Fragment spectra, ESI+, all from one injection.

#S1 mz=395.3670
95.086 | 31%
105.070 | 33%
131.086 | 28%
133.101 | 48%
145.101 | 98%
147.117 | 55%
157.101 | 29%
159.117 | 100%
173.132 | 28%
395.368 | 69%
Tentative composition C29H47+. Class: Steroids and steroid derivatives. Observed at 555 s.
Annotated peaks: m/z 95.086 C7H11+; m/z 105.070 C8H9+; m/z 131.086 C10H11+; m/z 133.101 C10H13+; m/z 145.101 C11H13+; m/z 147.117 C11H15+; m/z 157.101 C12H13+; m/z 159.117 C12H15+; m/z 173.132 C13H17+; m/z 395.368 C29H47+ (precursor)
Ranked candidates: Ikshusterol, CCC(CCC(C)C1CCC2C3C(O)C=C4CC(O)CCC4(C)C3CCC12C)C(C)C as [M+H-2H2O]+: 0.19; Stigmast-4-ene-3,6-diol, CCC(CCC(C)C1CCC2C3CC(O)C4=CC(O)CCC4(C)C3CCC12C)C(C)C as [M+H-2H2O]+: 0.04; CCC(CCC(C)C1CCC2C3C=CC4=CC=CCC4(C)C3CCC12C)C(C)C as [M+H]+: 0.04; not listed: 0.73

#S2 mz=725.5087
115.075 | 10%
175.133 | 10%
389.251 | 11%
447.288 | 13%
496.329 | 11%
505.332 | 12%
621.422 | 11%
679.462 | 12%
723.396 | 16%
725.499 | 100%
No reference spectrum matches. No confident formula. Neutral losses: C2H6O to 679.462. Observed at 561 s.

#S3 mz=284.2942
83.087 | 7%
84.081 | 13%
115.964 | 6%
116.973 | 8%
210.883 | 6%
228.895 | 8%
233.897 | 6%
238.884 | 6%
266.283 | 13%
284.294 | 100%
Ion C18H38NO+, likely [M+H]+ of C18H37NO; structure open. Observed at 562 s.

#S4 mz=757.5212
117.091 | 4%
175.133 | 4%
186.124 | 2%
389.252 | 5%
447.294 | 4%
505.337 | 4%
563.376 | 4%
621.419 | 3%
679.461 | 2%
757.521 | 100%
Tentative composition C42H75N2NaO6P+. This ion alone may not settle the call. Observed at 564 s.
Annotated peaks: m/z 117.091 C6H13O2+; m/z 175.133 C9H19O3+; m/z 186.124 C11H17NNa+; m/z 757.521 C42H75N2NaO6P+ (precursor)

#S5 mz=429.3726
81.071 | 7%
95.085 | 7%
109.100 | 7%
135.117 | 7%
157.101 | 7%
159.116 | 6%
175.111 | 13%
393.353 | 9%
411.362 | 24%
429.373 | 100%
Tentatively CCC(CCC(C)C1CCC2C3C(=O)C=C4CC(O)CCC4(C)C3CCC12C)C(C)C or a related isomer (C29H48O2, [M+H]+). Observed at 567 s.
Annotated peaks: m/z 81.071 C6H9+; m/z 95.085 C7H11+; m/z 109.100 C8H13+; m/z 135.117 C10H15+; m/z 157.101 C12H13+; m/z 159.116 C12H15+; m/z 175.111 C12H15O+; m/z 393.353 C29H45+ (2 H2O lost); m/z 411.362 C29H47O+ (H2O lost); m/z 429.373 C29H49O2+ (precursor)
Ranked candidates for C29H48O2 [M+H]+: CCC(CCC(C)C1CCC2C3C(=O)C=C4CC(O)CCC4(C)C3CCC12C)C(C)C: 0.24; 6alpha-hydroxystigmast-4-en-3-one, CCC(CCC(C)C1CCC2C3CC(O)C4=CC(=O)CCC4(C)C3CCC12C)C(C)C: 0.10; CCC(CCC(C)C1CCC2C3C(C=O)=C4CC(O)CCC4(C)C3CCC12C)C(C)C: 0.05; not listed: 0.61

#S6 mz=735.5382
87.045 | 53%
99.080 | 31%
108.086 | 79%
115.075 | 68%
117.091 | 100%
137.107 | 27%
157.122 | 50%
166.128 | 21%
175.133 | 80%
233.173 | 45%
Tentative composition C42H76N2O6P+. This scan alone may not settle the call. Observed at 568 s.
Annotated peaks: m/z 87.045 C4H7O2+; m/z 99.080 C6H11O+; m/z 115.075 C6H11O2+; m/z 117.091 C6H13O2+; m/z 137.107 C8H13N2+; m/z 157.122 C9H17O2+; m/z 175.133 C9H19O3+

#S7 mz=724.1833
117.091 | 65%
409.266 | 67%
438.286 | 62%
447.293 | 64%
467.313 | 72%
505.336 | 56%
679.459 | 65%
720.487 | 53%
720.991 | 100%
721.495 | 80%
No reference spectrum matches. No confident formula. Observed at 572 s.

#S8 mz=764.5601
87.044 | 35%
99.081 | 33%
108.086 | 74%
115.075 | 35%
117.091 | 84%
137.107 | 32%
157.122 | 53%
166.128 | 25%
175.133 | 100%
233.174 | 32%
Tentative composition C44H79NO7P+. This scan alone may not settle the call. Observed at 578 s.
Annotated peaks: m/z 87.044 C4H7O2+; m/z 99.081 C6H11O+; m/z 115.075 C6H11O2+; m/z 117.091 C6H13O2+; m/z 157.122 C9H17O2+; m/z 175.133 C9H19O3+; m/z 233.174 C12H25O4+

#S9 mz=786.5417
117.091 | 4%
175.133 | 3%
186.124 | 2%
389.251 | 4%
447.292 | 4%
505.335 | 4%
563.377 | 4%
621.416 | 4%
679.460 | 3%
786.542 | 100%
Probably PC O-36:6, C44H78NO7P, as [M+Na]+. This ion alone may not settle the call. Observed at 580 s.
Annotated peaks: m/z 117.091 C6H13O2+; m/z 175.133 C9H19O3+; m/z 186.124 C11H17NNa+; m/z 786.542 C44H78NNaO7P+ (precursor)

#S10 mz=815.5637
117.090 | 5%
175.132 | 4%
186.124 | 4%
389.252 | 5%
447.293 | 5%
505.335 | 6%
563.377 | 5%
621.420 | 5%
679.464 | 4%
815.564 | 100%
Tentative composition C46H81NaO8P+. This ion alone may not settle the call. Observed at 588 s.
Annotated peaks: m/z 117.090 C6H13O2+; m/z 175.132 C9H19O3+; m/z 815.564 C46H81NaO8P+ (precursor)

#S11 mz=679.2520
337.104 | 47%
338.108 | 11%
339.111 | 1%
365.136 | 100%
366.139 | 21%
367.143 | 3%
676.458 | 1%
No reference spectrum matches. Tentative formulas, best first: C40H39O10+, score 0.13. Observed at 593 s.

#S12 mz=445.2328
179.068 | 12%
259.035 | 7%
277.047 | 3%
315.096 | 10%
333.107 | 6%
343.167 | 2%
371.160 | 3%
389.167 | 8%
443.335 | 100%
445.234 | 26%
Tentative composition C20H39NaO7P+. Much of the strong signal is not assigned to this ion. Observed at 594 s.

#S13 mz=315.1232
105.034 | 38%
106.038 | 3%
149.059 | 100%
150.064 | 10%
[M+H]+ of C18H18O5; probably Diethylene glycol dibenzoate, O=C(OCCOCCOC(=O)c1ccccc1)c1ccccc1 or a near isomer. Observed at 597 s.
Annotated peaks: m/z 105.034 C7H5O+; m/z 149.059 C9H9O2+
Ranked candidates for C18H18O5 [M+H]+: Diethylene glycol dibenzoate, O=C(OCCOCCOC(=O)c1ccccc1)c1ccccc1: 0.42; not listed: 0.58

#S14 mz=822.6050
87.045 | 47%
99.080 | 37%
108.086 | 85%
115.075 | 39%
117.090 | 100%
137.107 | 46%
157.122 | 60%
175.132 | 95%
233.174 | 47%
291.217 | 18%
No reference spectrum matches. No confident formula. By mass alone: 87.045 C4H7O2+. Observed at 607 s.

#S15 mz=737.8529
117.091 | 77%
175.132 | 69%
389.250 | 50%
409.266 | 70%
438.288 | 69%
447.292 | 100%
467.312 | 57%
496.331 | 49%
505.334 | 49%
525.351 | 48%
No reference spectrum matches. No confident formula. Observed at 608 s.

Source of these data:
Sample origin: Homo sapiens
Acquired on: maXis
Preparation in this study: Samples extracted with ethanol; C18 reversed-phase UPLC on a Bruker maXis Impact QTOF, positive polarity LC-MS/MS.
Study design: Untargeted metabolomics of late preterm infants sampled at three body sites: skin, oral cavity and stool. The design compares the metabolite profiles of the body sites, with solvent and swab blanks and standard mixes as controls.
Material: oral cavity swab
Method: C18 RP-UPLC maXis Impact positive mode
Clinical group: healthy late preterm infant
Accession: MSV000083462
